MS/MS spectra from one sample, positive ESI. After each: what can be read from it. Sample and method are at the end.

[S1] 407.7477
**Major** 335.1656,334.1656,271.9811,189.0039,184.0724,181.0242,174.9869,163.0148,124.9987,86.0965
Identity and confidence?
Small ions: 86.0965 C5H12N+. tR 13.2 min.

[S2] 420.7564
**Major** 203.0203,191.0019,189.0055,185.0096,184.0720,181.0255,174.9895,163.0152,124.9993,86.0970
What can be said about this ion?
Small ions: 86.0970 C5H12N+. tR 13.2 min.

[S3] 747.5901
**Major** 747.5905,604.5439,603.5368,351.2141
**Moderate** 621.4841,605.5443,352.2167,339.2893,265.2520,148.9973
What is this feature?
Unassigned. tR 12.8 min.

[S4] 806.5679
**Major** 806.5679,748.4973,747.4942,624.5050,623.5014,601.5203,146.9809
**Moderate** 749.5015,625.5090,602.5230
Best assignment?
Tentative composition C44H82NNaO8P+. Estimated probability 0.74. tR 13.1 min.
Annotated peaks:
  146.9809 = C2H5NaO4P+
  747.4942 = C41H73NaO8P+
  806.5679 = C44H82NNaO8P+ (precursor)

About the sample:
Source given for the study: food metagenome
Acquired on: maXis
Food source: plant
Method: C18 reverse phase UHPLC, maXis Impact HD, ESI positive, LC-MS/MS
Extract: ethanol-water (19:1)
Material: cicerchia
Data set: GFOP - Food - Italy - Italy plate1
